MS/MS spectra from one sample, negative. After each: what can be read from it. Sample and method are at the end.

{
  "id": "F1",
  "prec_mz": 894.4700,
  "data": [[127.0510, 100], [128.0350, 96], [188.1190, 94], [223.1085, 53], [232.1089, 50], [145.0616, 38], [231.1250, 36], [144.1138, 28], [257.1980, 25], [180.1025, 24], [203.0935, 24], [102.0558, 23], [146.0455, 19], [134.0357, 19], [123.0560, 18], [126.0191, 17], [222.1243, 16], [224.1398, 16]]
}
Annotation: Low-mass fragments fit 145.0616 C5H9N2O3-, 144.1138 C6H14N3O-, 128.0350 C5H6NO3-, 127.0510 C5H7N2O2-, 126.0191 C5H4NO3-, 123.0560 C6H7N2O-, 102.0558 C4H8NO2-. Collision energy 50.

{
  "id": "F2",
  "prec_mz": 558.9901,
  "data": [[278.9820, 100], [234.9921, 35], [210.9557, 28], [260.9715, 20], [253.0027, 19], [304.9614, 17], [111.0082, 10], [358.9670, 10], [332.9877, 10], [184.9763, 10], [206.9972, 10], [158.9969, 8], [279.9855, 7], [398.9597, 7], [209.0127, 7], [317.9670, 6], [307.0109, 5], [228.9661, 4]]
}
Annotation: Likely inorganic or metal-containing ion. Collision energy 50.

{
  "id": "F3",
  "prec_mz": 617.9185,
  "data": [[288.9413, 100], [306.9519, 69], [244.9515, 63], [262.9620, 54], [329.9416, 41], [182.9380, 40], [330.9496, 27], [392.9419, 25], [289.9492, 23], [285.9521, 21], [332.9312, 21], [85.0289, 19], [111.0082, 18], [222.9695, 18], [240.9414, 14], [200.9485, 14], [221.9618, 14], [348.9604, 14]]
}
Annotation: Likely inorganic or metal-containing ion. Collision energy 50.

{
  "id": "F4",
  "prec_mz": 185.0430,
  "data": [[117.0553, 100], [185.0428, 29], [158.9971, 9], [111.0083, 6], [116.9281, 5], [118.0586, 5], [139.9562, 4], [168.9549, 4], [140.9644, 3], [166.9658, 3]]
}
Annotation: Low-mass fragments fit 117.0553 C5H9O3-, 111.0083 C5H3O3-. Collision energy 10.

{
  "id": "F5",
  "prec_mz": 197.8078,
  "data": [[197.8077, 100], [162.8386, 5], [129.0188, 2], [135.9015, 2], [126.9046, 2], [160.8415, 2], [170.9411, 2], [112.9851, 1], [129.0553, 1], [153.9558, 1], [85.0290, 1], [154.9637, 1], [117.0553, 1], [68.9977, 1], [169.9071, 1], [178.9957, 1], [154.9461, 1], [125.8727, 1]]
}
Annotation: Likely inorganic or metal-containing ion. Collision energy 10.

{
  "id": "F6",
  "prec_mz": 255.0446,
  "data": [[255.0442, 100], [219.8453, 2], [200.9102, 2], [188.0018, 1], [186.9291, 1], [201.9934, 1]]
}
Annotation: Likely inorganic or metal-containing ion. Collision energy 10.

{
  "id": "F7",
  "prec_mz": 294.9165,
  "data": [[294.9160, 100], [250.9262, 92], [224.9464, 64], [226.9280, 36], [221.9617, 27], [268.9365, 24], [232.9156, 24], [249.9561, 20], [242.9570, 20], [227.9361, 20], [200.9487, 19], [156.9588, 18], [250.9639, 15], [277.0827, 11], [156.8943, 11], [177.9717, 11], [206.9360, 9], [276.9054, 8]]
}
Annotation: Likely inorganic or metal-containing ion. Collision energy 10.

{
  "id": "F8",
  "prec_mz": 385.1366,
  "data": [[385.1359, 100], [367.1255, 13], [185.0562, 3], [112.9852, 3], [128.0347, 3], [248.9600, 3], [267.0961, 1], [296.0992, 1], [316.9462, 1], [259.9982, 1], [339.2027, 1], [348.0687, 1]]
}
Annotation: Losses from the precursor: H2O to 367.1255. Low-mass fragments fit 128.0347 C5H6NO3-. Collision energy 10.

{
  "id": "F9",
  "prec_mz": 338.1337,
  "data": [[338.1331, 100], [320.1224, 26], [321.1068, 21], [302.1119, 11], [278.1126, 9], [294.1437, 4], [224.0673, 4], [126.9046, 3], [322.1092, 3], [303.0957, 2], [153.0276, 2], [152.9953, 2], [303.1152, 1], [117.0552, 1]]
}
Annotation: Losses from the precursor: NH3 to 321.1068, H2O to 320.1224, 2 H2O to 302.1119, C2H4O2 to 278.1126. Collision energy 20.

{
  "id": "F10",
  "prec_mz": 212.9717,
  "data": [[184.9764, 100, "C4H9O2S3-"], [111.0083, 96, "C5H3O3-"], [212.9714, 87, "precursor"], [186.9921, 53], [166.9658, 37, "C4H7OS3-"], [194.9608, 34, "C5H7O2S3-"], [118.9658, 21], [142.0505, 12], [158.9971, 8], [87.0083, 8, "C3H3O3-"], [125.8727, 6], [185.9798, 5], [112.0116, 4], [127.0008, 4], [167.9515, 4], [67.0185, 3], [187.9954, 3], [141.9722, 3]]
}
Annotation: Best ion formula, uncertain: C5H9O3S3-. Collision energy 25.

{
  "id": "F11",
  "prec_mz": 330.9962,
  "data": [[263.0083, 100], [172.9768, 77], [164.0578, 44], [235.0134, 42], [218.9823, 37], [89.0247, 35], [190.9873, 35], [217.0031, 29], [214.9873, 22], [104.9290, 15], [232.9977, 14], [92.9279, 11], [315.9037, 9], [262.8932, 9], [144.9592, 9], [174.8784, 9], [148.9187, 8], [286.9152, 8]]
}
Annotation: Low-mass fragments fit 89.0247 C3H5O3-. Possible markers: 89.0247 (lactate). Collision energy 30.

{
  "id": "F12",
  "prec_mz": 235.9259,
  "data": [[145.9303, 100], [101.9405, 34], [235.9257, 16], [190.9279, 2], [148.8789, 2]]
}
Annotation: Likely inorganic or metal-containing ion. A better scan would help confirm this. Collision energy 10.

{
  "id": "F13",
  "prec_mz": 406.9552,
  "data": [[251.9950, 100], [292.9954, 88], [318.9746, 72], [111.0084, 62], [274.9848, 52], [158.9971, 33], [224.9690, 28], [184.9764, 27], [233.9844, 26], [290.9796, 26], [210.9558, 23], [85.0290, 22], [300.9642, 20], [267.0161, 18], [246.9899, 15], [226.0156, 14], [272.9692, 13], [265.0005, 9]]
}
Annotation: Low-mass fragments fit 111.0084 C5H3O3-, 85.0290 C4H5O2-. Collision energy 50.

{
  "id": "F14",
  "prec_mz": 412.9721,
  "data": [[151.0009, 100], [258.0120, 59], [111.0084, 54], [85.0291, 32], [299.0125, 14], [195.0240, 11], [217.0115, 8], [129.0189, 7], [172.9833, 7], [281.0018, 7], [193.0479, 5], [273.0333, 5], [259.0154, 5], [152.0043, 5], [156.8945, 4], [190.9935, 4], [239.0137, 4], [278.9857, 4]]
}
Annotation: Low-mass fragments fit 111.0084 C5H3O3-, 85.0291 C4H5O2-. Collision energy 50.

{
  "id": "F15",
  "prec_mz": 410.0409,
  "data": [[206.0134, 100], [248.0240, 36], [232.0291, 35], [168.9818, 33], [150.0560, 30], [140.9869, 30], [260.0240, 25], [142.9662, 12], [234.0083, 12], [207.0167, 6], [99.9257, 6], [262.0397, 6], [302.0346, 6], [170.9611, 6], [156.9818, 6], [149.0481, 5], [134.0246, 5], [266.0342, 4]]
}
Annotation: Losses from the precursor: C6H8O6 to 234.0083. Tentative formulas, best first: C13H18NO10P2- (score 0.36, explains 97%). Collision energy 50.

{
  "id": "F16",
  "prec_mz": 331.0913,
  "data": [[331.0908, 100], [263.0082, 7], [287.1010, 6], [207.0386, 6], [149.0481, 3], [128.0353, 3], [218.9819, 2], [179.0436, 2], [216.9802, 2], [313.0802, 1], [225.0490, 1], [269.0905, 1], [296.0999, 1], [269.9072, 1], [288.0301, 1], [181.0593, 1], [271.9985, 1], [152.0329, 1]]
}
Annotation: Losses from the precursor: H2O to 313.0802, CO2 to 287.1010. Low-mass fragments fit 128.0353 C5H6NO3-. Collision energy 20.

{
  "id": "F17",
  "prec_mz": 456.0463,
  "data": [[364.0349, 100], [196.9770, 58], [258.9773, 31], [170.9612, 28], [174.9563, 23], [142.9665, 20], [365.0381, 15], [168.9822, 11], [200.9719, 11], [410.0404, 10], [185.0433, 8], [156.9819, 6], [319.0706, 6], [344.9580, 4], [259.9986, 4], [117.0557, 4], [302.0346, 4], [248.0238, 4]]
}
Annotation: Likely inorganic or metal-containing ion. A better scan would help confirm this. Collision energy 30.

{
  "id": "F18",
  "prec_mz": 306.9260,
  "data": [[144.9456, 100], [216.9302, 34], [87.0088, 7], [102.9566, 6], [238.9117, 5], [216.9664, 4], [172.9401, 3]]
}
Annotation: Likely inorganic or metal-containing ion. Collision energy 25.

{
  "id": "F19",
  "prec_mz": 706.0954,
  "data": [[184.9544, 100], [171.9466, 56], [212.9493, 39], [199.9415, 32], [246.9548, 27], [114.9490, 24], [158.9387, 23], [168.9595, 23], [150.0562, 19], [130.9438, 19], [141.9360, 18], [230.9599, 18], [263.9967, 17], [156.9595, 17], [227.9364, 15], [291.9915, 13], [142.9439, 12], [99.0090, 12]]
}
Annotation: Low-mass fragments fit 99.0090 C4H3O3-. Collision energy 50.

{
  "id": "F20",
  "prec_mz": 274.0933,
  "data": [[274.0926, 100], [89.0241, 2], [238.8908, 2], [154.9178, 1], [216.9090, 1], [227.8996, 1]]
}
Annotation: C11H16NO7-; most likely C11H17NO7 as [M-H]-. No structure assigned. Collision energy 10.

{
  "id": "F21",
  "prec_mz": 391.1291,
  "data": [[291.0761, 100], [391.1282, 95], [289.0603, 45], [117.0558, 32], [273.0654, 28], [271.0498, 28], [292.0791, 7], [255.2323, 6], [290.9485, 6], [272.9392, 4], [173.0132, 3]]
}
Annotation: Tentative formulas, best first: C13H29O9P2- (score 0.81, explains 81%); C14H23N4O7S- (score 0.17, explains 74%). Assuming C13H29O9P2-: fragments: 291.0761 C8H21O7P2-, 289.0603 C8H19O7P2-, 273.0654 C8H19O6P2-, 271.0498 C8H17O6P2-, 117.0558 C5H9O3-. Collision energy 30.

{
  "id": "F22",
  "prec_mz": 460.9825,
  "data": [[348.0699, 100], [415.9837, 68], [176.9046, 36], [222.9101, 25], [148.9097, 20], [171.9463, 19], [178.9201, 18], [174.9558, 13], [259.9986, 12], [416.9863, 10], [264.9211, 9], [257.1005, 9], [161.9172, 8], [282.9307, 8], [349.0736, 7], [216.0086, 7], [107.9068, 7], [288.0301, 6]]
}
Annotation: Likely inorganic or metal-containing ion. Collision energy 30.

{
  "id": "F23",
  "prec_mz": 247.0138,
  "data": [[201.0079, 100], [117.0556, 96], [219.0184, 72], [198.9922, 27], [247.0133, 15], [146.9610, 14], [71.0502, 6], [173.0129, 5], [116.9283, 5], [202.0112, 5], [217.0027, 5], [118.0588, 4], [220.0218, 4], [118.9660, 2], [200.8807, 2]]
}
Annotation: Losses from the precursor: CO to 219.0184, CH2O2 to 201.0079. Tentative formulas, best first: C5H13O7P2- (score 0.77, explains 75%). Assuming C5H13O7P2-: peaks explained: 219.0184 C4H13O6P2-, 217.0027 C4H11O6P2-, 201.0079 C4H11O5P2-, 198.9922 C4H9O5P2-, 173.0129 C3H11O4P2-, 146.9610 H5O5P2-, 117.0556 C5H9O3-, 71.0502 C4H7O-. Collision energy 25.

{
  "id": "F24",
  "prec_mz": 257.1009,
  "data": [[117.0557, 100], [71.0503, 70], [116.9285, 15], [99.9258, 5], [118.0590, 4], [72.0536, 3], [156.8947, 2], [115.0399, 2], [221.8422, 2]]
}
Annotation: Low-mass fragments fit 117.0557 C5H9O3-, 71.0503 C4H7O-. Collision energy 50.

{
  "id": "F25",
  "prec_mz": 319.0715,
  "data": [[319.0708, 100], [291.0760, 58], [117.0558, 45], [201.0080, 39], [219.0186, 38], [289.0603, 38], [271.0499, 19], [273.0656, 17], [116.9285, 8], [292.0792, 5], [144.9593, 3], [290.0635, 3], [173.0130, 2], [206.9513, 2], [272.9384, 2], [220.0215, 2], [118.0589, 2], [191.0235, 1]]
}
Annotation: Losses from the precursor: CO to 291.0760, CH2O to 289.0603, CH2O2 to 273.0656. Tentative formulas, best first: C10H15N4O6S- (score 0.70, explains 75%); C9H21O8P2- (score 0.16, explains 78%). Assuming C10H15N4O6S-: peaks explained: 291.0760 C9H15N4O5S-, 289.0603 C9H13N4O5S-, 273.0656 C9H13N4O4S-, 271.0499 C9H11N4O4S-, 219.0186 C5H7N4O4S-, 201.0080 C5H5N4O3S-, 144.9593 C4HO4S-, 117.0558 C5H9O3-. Collision energy 25.

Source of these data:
Source given for the study: Homo sapiens
Project: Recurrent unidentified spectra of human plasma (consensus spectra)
